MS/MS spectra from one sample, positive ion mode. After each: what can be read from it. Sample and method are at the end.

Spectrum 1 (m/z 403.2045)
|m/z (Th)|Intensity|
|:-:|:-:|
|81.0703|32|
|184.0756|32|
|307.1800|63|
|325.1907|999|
C22H31N2O3S+; most likely C22H30N2O3S as [M+H]+. No structure assigned.
Chance of each structure for C22H30N2O3S [M+H]+: C=CC1CN2CCC1CC2C(OS(C)(C)O)c1ccnc2ccc(OC)cc12 (in silico) (0.10); COc1ccc2nccc(C(O)C3CC4CCN3CC4CCSCCO)c2c1 (0.04); something else (0.86)
Fragment ions: 307.1800 C20H23N2O+ loss of C2H8O2S; 325.1907 C20H25N2O2+ loss of C2H6OS

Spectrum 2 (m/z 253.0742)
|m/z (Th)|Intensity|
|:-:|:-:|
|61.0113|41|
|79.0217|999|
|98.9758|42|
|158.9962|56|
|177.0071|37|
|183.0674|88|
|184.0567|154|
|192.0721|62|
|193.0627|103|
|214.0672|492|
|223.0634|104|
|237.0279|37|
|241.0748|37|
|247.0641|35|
Likely calcium adduct ion: CaC12H16NONa+.

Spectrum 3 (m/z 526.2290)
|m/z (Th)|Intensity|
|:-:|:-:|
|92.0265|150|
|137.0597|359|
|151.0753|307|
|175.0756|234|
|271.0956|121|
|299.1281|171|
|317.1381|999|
Tentatively 4,7'-Epoxy-3'-methoxy-4',5,9,9'-lignanetetrol 9'-glucoside, COc1cc(C2Oc3c(O)cc(CCCO)cc3C2COC2OC(CO)C(O)C(O)C2O)ccc1O or a related isomer (C25H32O11, [M+NH4]+). Class: 2-arylbenzofuran flavonoids.
Chance of each structure for C25H32O11 [M+NH4]+: 4,7'-Epoxy-3'-methoxy-4',5,9,9'-lignanetetrol 9'-glucoside, COc1cc(C2Oc3c(O)cc(CCCO)cc3C2COC2OC(CO)C(O)C(O)C2O)ccc1O (0.28); Massonianoside D, COc1cc(C2Oc3c(O)cc(CCCO)cc3C2CO)ccc1OC1OC(CO)C(O)C(O)C1O (0.04); something else (0.68)
Fragment ions: 92.0265 C6H4O+•; 137.0597 C8H9O2+; 151.0753 C9H11O2+; 175.0756 C11H11O2+; 271.0956 C16H15O4+; 299.1281 C18H19O4+; 317.1381 C18H21O5+

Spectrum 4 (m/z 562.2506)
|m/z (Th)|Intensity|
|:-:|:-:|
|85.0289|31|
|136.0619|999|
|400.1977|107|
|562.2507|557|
Ion formula probably C26H36N5O9+.
Fragment ions: 136.0619 C5H6N5+; 400.1977 C20H26N5O4+; 562.2507 C26H36N5O9+ precursor

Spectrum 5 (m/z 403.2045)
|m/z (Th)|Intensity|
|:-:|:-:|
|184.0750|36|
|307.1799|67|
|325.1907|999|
C22H31N2O3S+; most likely C22H30N2O3S as [M+H]+. No structure assigned.
Chance of each structure for C22H30N2O3S [M+H]+: C=CC1CN2CCC1CC2C(OS(C)(C)O)c1ccnc2ccc(OC)cc12 (in silico) (0.10); COc1ccc2nccc(C(O)C3CC4CCN3CC4CCSCCO)c2c1 (0.04); something else (0.86)
Fragment ions: 307.1799 C20H23N2O+ loss of C2H8O2S; 325.1907 C20H25N2O2+ loss of C2H6OS

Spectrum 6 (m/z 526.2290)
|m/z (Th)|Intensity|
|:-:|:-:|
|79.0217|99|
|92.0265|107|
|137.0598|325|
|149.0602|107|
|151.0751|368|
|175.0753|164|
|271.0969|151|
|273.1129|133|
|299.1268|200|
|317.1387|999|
Tentatively 4,7'-Epoxy-3'-methoxy-4',5,9,9'-lignanetetrol 9'-glucoside, COc1cc(C2Oc3c(O)cc(CCCO)cc3C2COC2OC(CO)C(O)C(O)C2O)ccc1O or a related isomer (C25H32O11, [M+NH4]+). Class: 2-arylbenzofuran flavonoids.
Chance of each structure for C25H32O11 [M+NH4]+: 4,7'-Epoxy-3'-methoxy-4',5,9,9'-lignanetetrol 9'-glucoside, COc1cc(C2Oc3c(O)cc(CCCO)cc3C2COC2OC(CO)C(O)C(O)C2O)ccc1O (0.28); Massonianoside D, COc1cc(C2Oc3c(O)cc(CCCO)cc3C2CO)ccc1OC1OC(CO)C(O)C(O)C1O (0.04); something else (0.68)
Fragment ions: 92.0265 C6H4O+•; 137.0598 C8H9O2+; 149.0602 C9H9O2+; 151.0751 C9H11O2+; 175.0753 C11H11O2+; 271.0969 C16H15O4+; 273.1129 C16H17O4+; 299.1268 C18H19O4+; 317.1387 C18H21O5+

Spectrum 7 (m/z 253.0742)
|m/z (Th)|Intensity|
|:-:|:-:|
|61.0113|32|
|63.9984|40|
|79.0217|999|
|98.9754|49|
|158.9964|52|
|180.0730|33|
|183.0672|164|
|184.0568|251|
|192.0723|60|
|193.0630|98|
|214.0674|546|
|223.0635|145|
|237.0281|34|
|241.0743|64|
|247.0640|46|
Likely calcium adduct ion: CaC12H16NONa+.

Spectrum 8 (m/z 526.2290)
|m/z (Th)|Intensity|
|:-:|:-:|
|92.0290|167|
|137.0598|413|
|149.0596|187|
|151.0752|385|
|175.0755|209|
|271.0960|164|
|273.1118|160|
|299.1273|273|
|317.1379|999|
Tentatively 4,7'-Epoxy-3'-methoxy-4',5,9,9'-lignanetetrol 9'-glucoside, COc1cc(C2Oc3c(O)cc(CCCO)cc3C2COC2OC(CO)C(O)C(O)C2O)ccc1O or a related isomer (C25H32O11, [M+NH4]+). Class: 2-arylbenzofuran flavonoids.
Chance of each structure for C25H32O11 [M+NH4]+: 4,7'-Epoxy-3'-methoxy-4',5,9,9'-lignanetetrol 9'-glucoside, COc1cc(C2Oc3c(O)cc(CCCO)cc3C2COC2OC(CO)C(O)C(O)C2O)ccc1O (0.28); Massonianoside D, COc1cc(C2Oc3c(O)cc(CCCO)cc3C2CO)ccc1OC1OC(CO)C(O)C(O)C1O (0.04); something else (0.68)
Fragment ions: 137.0598 C8H9O2+; 149.0596 C9H9O2+; 151.0752 C9H11O2+; 175.0755 C11H11O2+; 271.0960 C16H15O4+; 273.1118 C16H17O4+; 299.1273 C18H19O4+; 317.1379 C18H21O5+

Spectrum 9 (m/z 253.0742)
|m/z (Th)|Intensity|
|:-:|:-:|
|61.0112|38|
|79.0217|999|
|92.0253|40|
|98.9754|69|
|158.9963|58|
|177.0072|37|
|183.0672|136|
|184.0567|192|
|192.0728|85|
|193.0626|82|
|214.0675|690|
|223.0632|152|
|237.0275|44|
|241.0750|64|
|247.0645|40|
Likely calcium adduct ion: CaC12H16NONa+.

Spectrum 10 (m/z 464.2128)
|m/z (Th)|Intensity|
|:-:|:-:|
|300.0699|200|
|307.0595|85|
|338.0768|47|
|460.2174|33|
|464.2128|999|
The ion is C20H34NO11+. This scan alone may not settle the call.

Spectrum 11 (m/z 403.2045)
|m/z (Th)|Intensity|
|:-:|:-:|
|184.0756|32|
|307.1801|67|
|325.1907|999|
C22H31N2O3S+; most likely C22H30N2O3S as [M+H]+. No structure assigned.
Chance of each structure for C22H30N2O3S [M+H]+: C=CC1CN2CCC1CC2C(OS(C)(C)O)c1ccnc2ccc(OC)cc12 (in silico) (0.10); COc1ccc2nccc(C(O)C3CC4CCN3CC4CCSCCO)c2c1 (0.04); something else (0.86)
Fragment ions: 307.1801 C20H23N2O+ loss of C2H8O2S; 325.1907 C20H25N2O2+ loss of C2H6OS

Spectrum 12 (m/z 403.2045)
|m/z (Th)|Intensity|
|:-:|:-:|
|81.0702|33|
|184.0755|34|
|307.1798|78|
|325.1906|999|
C22H31N2O3S+; most likely C22H30N2O3S as [M+H]+. No structure assigned.
Chance of each structure for C22H30N2O3S [M+H]+: C=CC1CN2CCC1CC2C(OS(C)(C)O)c1ccnc2ccc(OC)cc12 (in silico) (0.10); COc1ccc2nccc(C(O)C3CC4CCN3CC4CCSCCO)c2c1 (0.04); something else (0.86)
Fragment ions: 307.1798 C20H23N2O+ loss of C2H8O2S; 325.1906 C20H25N2O2+ loss of C2H6OS

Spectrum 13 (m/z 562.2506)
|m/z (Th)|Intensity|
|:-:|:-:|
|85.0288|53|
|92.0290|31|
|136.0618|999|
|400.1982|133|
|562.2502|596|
Ion formula probably C26H36N5O9+.
Fragment ions: 85.0288 C4H5O2+; 136.0618 C5H6N5+; 400.1982 C20H26N5O4+; 562.2502 C26H36N5O9+ precursor

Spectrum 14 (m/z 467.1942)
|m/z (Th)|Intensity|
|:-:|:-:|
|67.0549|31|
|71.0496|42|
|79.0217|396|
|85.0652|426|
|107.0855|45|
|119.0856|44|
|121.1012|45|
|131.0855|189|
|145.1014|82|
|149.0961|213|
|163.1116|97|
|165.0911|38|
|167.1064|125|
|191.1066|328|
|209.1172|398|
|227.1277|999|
Formula candidates: C20H35O10S+ 0.23. By mass alone: 163.1116 C11H15O+, 149.0961 C10H13O+, 145.1014 C11H13+, 131.0855 C10H11+, 85.0652 C5H9O+.

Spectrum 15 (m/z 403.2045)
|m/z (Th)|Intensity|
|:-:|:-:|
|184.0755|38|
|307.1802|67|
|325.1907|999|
C22H31N2O3S+; most likely C22H30N2O3S as [M+H]+. No structure assigned.
Chance of each structure for C22H30N2O3S [M+H]+: C=CC1CN2CCC1CC2C(OS(C)(C)O)c1ccnc2ccc(OC)cc12 (in silico) (0.10); COc1ccc2nccc(C(O)C3CC4CCN3CC4CCSCCO)c2c1 (0.04); something else (0.86)
Fragment ions: 307.1802 C20H23N2O+ loss of C2H8O2S; 325.1907 C20H25N2O2+ loss of C2H6OS

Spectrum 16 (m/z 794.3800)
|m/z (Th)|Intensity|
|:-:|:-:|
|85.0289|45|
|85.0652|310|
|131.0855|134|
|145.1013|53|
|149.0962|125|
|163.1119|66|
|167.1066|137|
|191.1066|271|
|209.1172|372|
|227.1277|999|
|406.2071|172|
Tentatively 12:4+3O fatty acyl hexoside, O=C(O)CC1CCC(=O)C1CC=CCCOC1OC(CO)C(O)C(O)C1O or a related isomer (C18H28O9, [2M+NH4]+). This ion alone may not settle the call.
Fragment ions: 85.0289 C4H5O2+; 85.0652 C5H9O+; 131.0855 C10H11+; 145.1013 C11H13+; 149.0962 C10H13O+; 163.1119 C11H15O+; 167.1066 C10H15O2+; 191.1066 C12H15O2+; 209.1172 C12H17O3+; 227.1277 C12H19O4+; 406.2071 C18H32NO9+

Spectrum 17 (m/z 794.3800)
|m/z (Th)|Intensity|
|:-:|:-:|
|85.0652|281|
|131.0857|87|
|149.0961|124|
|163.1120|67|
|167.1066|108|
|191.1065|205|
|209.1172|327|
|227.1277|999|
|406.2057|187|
Tentatively 12:4+3O fatty acyl hexoside, O=C(O)CC1CCC(=O)C1CC=CCCOC1OC(CO)C(O)C(O)C1O or a related isomer (C18H28O9, [2M+NH4]+). This ion alone may not settle the call.
Fragment ions: 85.0652 C5H9O+; 131.0857 C10H11+; 149.0961 C10H13O+; 163.1120 C11H15O+; 167.1066 C10H15O2+; 191.1065 C12H15O2+; 209.1172 C12H17O3+; 227.1277 C12H19O4+

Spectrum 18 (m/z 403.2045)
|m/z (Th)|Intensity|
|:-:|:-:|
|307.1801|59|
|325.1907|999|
C22H31N2O3S+; most likely C22H30N2O3S as [M+H]+. No structure assigned.
Chance of each structure for C22H30N2O3S [M+H]+: C=CC1CN2CCC1CC2C(OS(C)(C)O)c1ccnc2ccc(OC)cc12 (in silico) (0.10); COc1ccc2nccc(C(O)C3CC4CCN3CC4CCSCCO)c2c1 (0.04); something else (0.86)
Fragment ions: 307.1801 C20H23N2O+ loss of C2H8O2S; 325.1907 C20H25N2O2+ loss of C2H6OS

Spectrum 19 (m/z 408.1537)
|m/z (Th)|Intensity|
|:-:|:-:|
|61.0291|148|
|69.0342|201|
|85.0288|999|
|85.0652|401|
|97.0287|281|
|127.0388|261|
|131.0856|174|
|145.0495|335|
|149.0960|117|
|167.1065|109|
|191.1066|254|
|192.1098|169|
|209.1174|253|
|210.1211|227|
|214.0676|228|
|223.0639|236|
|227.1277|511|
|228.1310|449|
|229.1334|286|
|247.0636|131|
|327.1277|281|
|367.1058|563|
By mass alone: 149.0960 C10H13O+, 145.0495 C6H9O4+, 131.0856 C10H11+, 127.0388 C6H7O3+, 97.0287 C5H5O2+, 85.0652 C5H9O+, 85.0288 C4H5O2+.

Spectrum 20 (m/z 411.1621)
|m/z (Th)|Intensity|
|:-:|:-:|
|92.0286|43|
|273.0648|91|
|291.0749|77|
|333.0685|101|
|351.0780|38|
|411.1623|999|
The ion is C18H28NaO9+. This ion alone may not settle the call.

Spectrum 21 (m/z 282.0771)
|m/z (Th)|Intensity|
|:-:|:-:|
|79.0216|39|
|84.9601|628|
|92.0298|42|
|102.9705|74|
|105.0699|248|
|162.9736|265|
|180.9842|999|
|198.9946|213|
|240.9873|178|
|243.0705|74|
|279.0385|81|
Reads as inorganic or metal-containing ion.

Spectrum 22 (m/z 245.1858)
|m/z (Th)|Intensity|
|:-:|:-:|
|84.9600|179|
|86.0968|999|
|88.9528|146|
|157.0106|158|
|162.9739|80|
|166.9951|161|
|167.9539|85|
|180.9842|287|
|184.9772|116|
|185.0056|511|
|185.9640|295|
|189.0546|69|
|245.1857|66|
C12H25N2O3+; most likely C12H24N2O3 as [M+H]+. No structure assigned. Some main peaks are unassigned, so the spectrum may be mixed.
